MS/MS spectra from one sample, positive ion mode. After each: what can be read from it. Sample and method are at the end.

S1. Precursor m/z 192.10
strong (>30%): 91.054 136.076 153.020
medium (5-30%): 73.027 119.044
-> Likely inorganic or metal-containing ion. This scan alone may not settle the call. Eluted at 12.9 min.

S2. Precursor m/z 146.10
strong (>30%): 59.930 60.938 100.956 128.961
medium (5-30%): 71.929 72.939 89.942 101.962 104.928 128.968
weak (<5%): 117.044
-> Likely inorganic or metal-containing ion. Eluted at 12.9 min.

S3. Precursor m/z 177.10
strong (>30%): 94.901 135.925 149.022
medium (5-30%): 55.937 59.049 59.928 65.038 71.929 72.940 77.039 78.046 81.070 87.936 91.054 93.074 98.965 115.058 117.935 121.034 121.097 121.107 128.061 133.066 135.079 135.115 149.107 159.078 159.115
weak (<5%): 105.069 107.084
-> Unknown. Eluted at 12.9 min.

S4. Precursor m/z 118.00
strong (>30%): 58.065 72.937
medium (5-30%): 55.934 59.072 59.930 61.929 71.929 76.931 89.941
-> Likely inorganic or metal-containing ion. Eluted at 12.9 min.

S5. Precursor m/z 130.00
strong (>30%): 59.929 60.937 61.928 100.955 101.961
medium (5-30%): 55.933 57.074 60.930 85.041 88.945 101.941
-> Likely inorganic or metal-containing ion. Eluted at 12.9 min.

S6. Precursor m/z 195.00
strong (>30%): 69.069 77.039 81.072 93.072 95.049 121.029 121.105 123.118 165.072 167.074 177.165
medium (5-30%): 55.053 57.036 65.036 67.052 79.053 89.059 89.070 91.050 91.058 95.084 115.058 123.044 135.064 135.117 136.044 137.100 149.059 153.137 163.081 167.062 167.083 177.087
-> No confident match or formula. Eluted at 12.9 min.

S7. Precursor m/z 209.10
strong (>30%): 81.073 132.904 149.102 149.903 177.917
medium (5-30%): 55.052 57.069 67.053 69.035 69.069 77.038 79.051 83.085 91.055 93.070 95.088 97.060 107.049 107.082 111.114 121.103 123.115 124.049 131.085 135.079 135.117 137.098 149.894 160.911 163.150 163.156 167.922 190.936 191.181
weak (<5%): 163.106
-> Likely inorganic or metal-containing ion. This scan alone may not settle the call. Eluted at 12.9 min.

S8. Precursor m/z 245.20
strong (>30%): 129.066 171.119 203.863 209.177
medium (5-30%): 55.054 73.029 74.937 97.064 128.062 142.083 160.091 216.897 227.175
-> Likely inorganic or metal-containing ion. This scan alone may not settle the call. Eluted at 12.9 min.

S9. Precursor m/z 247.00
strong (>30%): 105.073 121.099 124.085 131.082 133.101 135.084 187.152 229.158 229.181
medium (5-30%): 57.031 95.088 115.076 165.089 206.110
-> Unassigned. Eluted at 12.9 min.

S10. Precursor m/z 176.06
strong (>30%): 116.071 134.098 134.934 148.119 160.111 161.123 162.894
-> Likely inorganic or metal-containing ion. This scan alone may not settle the call. Eluted at 12.9 min.

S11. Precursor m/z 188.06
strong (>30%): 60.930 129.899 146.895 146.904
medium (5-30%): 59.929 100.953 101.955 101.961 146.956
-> Likely inorganic or metal-containing ion. Eluted at 12.9 min.

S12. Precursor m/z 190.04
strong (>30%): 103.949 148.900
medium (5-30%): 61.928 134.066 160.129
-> Likely inorganic or metal-containing ion. This scan alone may not settle the call. Eluted at 12.9 min.

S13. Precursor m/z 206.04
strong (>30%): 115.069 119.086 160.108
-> Likely siloxane background ion. This scan alone may not settle the call. Eluted at 12.9 min.

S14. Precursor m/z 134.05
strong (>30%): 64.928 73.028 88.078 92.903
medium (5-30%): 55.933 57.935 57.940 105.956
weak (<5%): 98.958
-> Likely inorganic or metal-containing ion. This scan alone may not settle the call. Eluted at 12.9 min.

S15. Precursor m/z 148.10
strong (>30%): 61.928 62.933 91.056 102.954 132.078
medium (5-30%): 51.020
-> Likely inorganic or metal-containing ion. This scan alone may not settle the call. Eluted at 12.9 min.

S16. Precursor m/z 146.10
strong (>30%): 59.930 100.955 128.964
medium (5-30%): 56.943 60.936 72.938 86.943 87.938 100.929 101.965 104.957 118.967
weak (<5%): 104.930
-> Likely inorganic or metal-containing ion. Eluted at 12.9 min.

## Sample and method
Source: Mus musculus
Instrument: ABI Sciex 5600 TripleTOF
Study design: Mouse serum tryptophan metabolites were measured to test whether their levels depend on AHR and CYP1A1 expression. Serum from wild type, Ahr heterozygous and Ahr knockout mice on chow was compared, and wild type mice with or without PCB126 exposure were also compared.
Material: serum
Treatment: untreated control
Genotype: wild type
Run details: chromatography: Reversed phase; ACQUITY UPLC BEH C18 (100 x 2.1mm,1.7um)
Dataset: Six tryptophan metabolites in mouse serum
